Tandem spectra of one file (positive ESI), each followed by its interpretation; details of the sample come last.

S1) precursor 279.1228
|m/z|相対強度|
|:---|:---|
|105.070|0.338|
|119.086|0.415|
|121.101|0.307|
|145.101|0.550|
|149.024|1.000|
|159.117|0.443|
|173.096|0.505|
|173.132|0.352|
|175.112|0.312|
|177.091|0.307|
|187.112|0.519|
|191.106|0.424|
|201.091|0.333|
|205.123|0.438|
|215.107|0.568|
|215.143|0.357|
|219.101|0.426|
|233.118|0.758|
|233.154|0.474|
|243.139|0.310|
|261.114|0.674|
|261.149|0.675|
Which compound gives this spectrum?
Neutral losses: H2O to 261.114, CH2O2 to 233.118, CH2O2 + H2O to 215.107, C2H2O3 to 205.123. Low-mass fragments fit 159.117 C12H15+, 145.101 C11H13+, 119.086 C9H11+. Formula: undetermined. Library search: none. Elutes at 0.1 min.

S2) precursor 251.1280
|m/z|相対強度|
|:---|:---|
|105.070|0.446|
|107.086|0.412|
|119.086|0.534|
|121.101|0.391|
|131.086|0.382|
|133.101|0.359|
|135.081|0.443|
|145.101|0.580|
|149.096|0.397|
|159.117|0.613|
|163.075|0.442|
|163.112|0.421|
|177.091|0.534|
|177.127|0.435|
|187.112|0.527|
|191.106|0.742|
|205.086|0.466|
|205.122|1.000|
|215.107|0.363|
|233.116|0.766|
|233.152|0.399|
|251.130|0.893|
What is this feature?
Neutral losses: H2O to 233.116, CH2O2 to 205.122, C2H4O2 to 191.106, C5H8O4 to 119.086. Low-mass fragments fit 159.117 C12H15+, 145.101 C11H13+, 119.086 C9H11+. Formula: undetermined. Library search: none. Elutes at 0.2 min.

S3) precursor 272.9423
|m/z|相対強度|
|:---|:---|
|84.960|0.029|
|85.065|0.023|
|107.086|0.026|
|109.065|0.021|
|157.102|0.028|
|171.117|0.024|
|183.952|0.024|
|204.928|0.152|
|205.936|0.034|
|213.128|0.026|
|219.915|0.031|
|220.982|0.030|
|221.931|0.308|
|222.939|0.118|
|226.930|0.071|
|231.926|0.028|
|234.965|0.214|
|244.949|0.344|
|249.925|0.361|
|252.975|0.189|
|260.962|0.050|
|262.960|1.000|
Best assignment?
Likely inorganic or metal-containing ion. Elutes at 0.5 min.

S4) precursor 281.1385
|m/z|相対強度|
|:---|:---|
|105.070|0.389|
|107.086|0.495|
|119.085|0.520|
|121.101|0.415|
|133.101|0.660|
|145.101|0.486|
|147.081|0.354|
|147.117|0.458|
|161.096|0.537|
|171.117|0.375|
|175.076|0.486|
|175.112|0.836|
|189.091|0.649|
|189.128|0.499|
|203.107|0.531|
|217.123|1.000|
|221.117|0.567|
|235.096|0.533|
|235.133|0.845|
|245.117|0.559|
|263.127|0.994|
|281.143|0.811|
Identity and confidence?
Neutral losses: 2 H2O to 245.117, CH2O2 to 235.133, C2H4O2 to 221.117, CH2O2 + H2O to 217.123. Low-mass fragments fit 133.101 C10H13+, 119.085 C9H11+, 107.086 C8H11+. Formula: undetermined. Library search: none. Elutes at 0.1 min.

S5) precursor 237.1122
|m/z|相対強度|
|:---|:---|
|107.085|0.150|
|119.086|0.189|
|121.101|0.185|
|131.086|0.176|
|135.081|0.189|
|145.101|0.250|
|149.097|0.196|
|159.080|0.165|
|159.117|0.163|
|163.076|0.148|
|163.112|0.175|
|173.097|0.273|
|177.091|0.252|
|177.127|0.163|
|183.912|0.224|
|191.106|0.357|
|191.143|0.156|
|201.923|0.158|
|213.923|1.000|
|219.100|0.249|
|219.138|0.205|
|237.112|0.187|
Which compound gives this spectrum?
Neutral losses: CH2O2 to 191.106, C2H4O2 to 177.091, CH2O2 + H2O to 173.097, C2H2O3 to 163.112. Fragment formulas: 191.106 C12H15O2+, 177.091 C11H13O2+, 173.097 C12H13O+. Likely formula C13H16O4 ([M+H]+, ion C13H17O4+). Elutes at 0.5 min.

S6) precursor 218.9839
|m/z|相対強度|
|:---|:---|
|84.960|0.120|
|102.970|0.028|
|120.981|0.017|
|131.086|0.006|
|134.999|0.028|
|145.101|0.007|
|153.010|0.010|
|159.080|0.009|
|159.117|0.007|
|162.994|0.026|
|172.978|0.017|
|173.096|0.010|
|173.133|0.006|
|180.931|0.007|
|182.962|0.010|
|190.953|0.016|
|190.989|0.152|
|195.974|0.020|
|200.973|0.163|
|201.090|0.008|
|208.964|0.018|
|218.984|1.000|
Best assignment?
Probably not a sample metabolite as such: calcium adduct ion, CaC8H5NO4+. Elutes at 0.6 min.

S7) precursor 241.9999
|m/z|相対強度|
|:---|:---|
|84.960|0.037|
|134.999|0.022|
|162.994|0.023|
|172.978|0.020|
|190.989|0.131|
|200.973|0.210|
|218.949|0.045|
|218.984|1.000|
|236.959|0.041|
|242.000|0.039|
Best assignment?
Likely inorganic or metal-containing ion. Elutes at 0.6 min.

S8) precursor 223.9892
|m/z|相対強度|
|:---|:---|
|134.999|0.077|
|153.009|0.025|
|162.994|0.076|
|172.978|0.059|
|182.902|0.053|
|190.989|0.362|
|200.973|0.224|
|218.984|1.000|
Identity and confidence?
Likely metal adduct ion. Elutes at 0.6 min.

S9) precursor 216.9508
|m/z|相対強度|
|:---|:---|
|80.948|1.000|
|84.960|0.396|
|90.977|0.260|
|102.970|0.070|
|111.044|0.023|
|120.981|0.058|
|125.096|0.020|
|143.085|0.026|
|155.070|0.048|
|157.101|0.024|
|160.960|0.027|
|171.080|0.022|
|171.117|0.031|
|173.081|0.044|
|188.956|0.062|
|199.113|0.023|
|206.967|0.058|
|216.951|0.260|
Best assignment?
Likely inorganic or metal-containing ion. Elutes at 0.6 min.

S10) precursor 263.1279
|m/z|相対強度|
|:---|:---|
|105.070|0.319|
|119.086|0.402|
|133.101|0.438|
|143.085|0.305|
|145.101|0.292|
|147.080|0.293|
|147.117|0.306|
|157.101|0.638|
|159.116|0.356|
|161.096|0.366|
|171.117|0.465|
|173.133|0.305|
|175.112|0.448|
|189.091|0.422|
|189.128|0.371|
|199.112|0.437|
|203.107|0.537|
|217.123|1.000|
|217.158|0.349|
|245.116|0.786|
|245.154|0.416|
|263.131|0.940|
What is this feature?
Neutral losses: H2O to 245.116, CH2O2 to 217.123, C2H4O2 to 203.107, CH2O2 + H2O to 199.112. Low-mass fragments fit 171.117 C13H15+, 157.101 C12H13+, 133.101 C10H13+. Formula: undetermined. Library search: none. Elutes at 0.4 min.

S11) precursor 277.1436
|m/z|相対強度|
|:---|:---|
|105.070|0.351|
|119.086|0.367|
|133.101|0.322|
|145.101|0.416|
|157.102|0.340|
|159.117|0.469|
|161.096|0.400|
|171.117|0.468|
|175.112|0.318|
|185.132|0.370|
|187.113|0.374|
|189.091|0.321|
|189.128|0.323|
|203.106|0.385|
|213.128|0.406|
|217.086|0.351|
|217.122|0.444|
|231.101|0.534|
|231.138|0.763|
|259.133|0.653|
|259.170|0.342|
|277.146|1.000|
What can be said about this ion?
Neutral losses: H2O to 259.133, CH2O2 to 231.138, C2H6O to 231.101, C2H4O2 to 217.122. Low-mass fragments fit 171.117 C13H15+, 159.117 C12H15+, 145.101 C11H13+. Formula: undetermined. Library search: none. Elutes at 0.4 min.

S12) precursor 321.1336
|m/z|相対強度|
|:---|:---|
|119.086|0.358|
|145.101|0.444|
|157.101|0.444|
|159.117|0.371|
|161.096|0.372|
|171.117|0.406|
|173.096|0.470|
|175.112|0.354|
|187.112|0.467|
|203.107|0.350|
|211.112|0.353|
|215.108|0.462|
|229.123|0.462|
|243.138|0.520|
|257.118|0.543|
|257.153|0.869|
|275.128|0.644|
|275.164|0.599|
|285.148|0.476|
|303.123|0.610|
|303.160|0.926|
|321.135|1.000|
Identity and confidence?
Neutral losses: H2O to 303.123, CH2O2 to 275.128, CH2O2 + H2O to 257.118, C6H8O6 to 145.101. Likely formula C17H20O6 ([M+H]+, ion C17H21O6+). Elutes at 0.4 min.

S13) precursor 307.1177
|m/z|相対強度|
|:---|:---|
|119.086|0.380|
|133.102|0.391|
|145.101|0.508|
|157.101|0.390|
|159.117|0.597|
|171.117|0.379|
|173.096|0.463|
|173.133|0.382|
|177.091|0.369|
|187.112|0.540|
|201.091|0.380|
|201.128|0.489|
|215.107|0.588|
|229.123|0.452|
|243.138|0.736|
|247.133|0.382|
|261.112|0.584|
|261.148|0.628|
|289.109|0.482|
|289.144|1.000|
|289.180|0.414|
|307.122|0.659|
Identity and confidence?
Neutral losses: CH2O2 to 261.112. Low-mass fragments fit 159.117 C12H15+, 145.101 C11H13+, 133.102 C10H13+. Formula: undetermined. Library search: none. Elutes at 0.1 min.

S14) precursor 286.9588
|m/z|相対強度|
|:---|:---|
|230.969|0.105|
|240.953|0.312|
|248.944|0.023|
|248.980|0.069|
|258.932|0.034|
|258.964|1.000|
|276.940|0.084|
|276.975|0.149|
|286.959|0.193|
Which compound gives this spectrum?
Likely inorganic or metal-containing ion. Elutes at 0.6 min.

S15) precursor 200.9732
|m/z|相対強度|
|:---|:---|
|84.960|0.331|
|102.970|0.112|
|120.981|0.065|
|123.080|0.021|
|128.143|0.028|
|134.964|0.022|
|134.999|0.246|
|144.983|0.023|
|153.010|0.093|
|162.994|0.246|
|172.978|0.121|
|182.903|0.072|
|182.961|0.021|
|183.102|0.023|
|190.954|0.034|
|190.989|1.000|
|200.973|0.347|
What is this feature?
Probably not a sample metabolite as such: calcium adduct ion, CaC8H3NO3+. Elutes at 0.6 min.

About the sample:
Source given for the study: environmental samples
Instrument: Q Exactive
Study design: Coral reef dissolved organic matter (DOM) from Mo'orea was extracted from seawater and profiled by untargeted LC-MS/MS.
Method: Q Exactive LC-MS/MS, PPL extract
Setting: coral reef, Mo'orea
Material: seawater DOM (PPL extract)
Project: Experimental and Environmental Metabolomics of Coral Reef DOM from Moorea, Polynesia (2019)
